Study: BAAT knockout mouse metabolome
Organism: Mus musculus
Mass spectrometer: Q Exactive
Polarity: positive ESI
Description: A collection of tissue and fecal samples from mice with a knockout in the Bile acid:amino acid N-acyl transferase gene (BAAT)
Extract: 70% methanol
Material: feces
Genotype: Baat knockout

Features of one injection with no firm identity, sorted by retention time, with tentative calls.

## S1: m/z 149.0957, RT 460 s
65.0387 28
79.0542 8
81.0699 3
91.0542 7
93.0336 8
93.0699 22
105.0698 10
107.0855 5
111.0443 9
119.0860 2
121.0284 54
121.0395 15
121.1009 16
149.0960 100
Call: Composition C10H13O+; not identified further. Confidence 1.00.
Annotated peaks: 65.0387 = C5H5+ (loss of C5H8O) | 79.0542 = C6H7+ (loss of C4H6O) | 81.0699 = C6H9+ (loss of C4H4O) | 91.0542 = C7H7+ (loss of C3H6O) | 93.0336 = C6H5O+ (loss of C4H8) | 93.0699 = C7H9+ (loss of C3H4O) | 105.0698 = C8H9+ (loss of C2H4O) | 107.0855 = C8H11+ (loss of C2H2O) | 119.0860 = C9H11+ (loss of CH2O) | 149.0960 = precursor

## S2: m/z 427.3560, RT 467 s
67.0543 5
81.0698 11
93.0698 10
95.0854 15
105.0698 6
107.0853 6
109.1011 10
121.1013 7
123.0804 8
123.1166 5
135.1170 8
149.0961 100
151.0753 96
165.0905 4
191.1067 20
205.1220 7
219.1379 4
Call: C29H47O2+; most likely C29H46O2 as [M+H]+. No structure assigned. Confidence 0.81.
Candidates for C29H46O2 [M+H]+, with the chance of each: CC(C)=CCCC(C)=CCCC(C)CCCC1(C)CCc2c(C)c(O)c(C)c(C)c2O1 (0.43) | CC(C)=CCCC(C)=CCCC(C)=CCCC(C)CCc1c(C)c(O)c(C)c(C)c1O (0.11) | something else (0.46)
Annotated peaks: 67.0543 = C5H7+ | 81.0698 = C6H9+ | 93.0698 = C7H9+ | 95.0854 = C7H11+ | 105.0698 = C8H9+ | 107.0853 = C8H11+ | 109.1011 = C8H13+ | 123.0804 = C8H11O+ | 123.1166 = C9H15+ | 135.1170 = C10H15+ | 149.0961 = C10H13O+ | 151.0753 = C9H11O2+ | 165.0905 = C10H13O2+ | 191.1067 = C12H15O2+ | 205.1220 = C13H17O2+ | 219.1379 = C14H19O2+

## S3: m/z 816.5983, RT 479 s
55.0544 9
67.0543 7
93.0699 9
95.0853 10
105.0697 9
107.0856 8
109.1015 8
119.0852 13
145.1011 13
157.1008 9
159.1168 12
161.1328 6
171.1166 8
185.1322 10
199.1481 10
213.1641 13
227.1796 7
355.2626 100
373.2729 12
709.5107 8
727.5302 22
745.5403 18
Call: C48H82NO9+; most likely C48H78O9 as [M+NH4]+. No structure assigned. Confidence 0.73.
Candidates for C48H78O9 [M+NH4]+, with the chance of each: CC(CCC(=O)OC(=O)CCC(C)C1CCC2C3C(O)CC4CC(O)CCC4(C)C3CC(O)C12C)C1CCC2C3C(O)CC4CC(O)CCC4(C)C3CC(O)C12C (0.26) | CC(CCC(=O)OC1CCC2(C)C(C1)CC(O)C1C2CC(O)C2(C)C(C(C)CCC(=O)O)CCC12)C1CCC2C3C(O)CC4CC(O)CCC4(C)C3CC(O)C12C (0.26) | something else (0.48)
Annotated peaks: 55.0544 = C4H7+ | 67.0543 = C5H7+ | 93.0699 = C7H9+ | 95.0853 = C7H11+ | 105.0697 = C8H9+ | 107.0856 = C8H11+ | 109.1015 = C8H13+ | 119.0852 = C9H11+ | 145.1011 = C11H13+ | 157.1008 = C12H13+ | 159.1168 = C12H15+ | 161.1328 = C12H17+ | 171.1166 = C13H15+ | 185.1322 = C14H17+ | 199.1481 = C15H19+ | 213.1641 = C16H21+ | 227.1796 = C17H23+ | 355.2626 = C24H35O2+ | 373.2729 = C24H37O3+ | 727.5302 = C48H71O5+ (loss of H11NO4) | 745.5403 = C48H73O6+ (loss of H9NO3)

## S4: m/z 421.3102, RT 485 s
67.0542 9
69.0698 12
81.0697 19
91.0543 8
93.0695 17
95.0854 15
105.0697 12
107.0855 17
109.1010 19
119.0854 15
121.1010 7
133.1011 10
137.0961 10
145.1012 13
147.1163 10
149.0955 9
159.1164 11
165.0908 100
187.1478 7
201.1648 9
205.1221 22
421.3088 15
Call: Tentative composition C29H41O2+. Confidence 0.76.
Candidates, with the chance of each: CC(C)=CCCC(C)=CC=CC(C)=CC=CC1(C)CCc2c(C)c(O)c(C)c(C)c2O1 as [M+H]+ (0.19) | COc1cc(C)c(OC)c(CC=C(C)CC(O)C=C(C)CCC=C(C)C(O)CC=C(C)C)c1 as [M+H-2H2O]+ (in silico) (0.05) | CC(=CCCC(C)=CCCC1(C)CCc2c(C)c(O)c(C)c(C)c2O1)CCC=C(CO)CO as [M+H-2H2O]+ (0.03) | something else (0.73)
Annotated peaks: 67.0542 = C5H7+ | 69.0698 = C5H9+ | 81.0697 = C6H9+ | 91.0543 = C7H7+ | 93.0695 = C7H9+ | 95.0854 = C7H11+ | 105.0697 = C8H9+ | 107.0855 = C8H11+ | 109.1010 = C8H13+ | 119.0854 = C9H11+ | 133.1011 = C10H13+ | 137.0961 = C9H13O+ | 145.1012 = C11H13+ | 147.1163 = C11H15+ | 149.0955 = C10H13O+ | 159.1164 = C12H15+ | 165.0908 = C10H13O2+ | 187.1478 = C14H19+ | 205.1221 = C13H17O2+ | 421.3088 = precursor

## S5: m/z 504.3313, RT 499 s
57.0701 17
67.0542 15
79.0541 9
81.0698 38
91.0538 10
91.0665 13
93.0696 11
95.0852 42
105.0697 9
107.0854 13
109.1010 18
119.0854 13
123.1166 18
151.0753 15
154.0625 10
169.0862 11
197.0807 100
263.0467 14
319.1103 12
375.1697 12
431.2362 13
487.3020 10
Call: C29H46NO6+; most likely C29H42O6 as [M+NH4]+. No structure assigned. Confidence 0.84.
Annotated peaks: 57.0701 = C4H9+ | 67.0542 = C5H7+ | 79.0541 = C6H7+ | 81.0698 = C6H9+ | 91.0538 = C7H7+ | 93.0696 = C7H9+ | 95.0852 = C7H11+ | 105.0697 = C8H9+ | 107.0854 = C8H11+ | 109.1010 = C8H13+ | 119.0854 = C9H11+ | 123.1166 = C9H15+ | 151.0753 = C9H11O2+ | 154.0625 = C8H10O3+• | 169.0862 = C9H13O3+ | 197.0807 = C10H13O4+
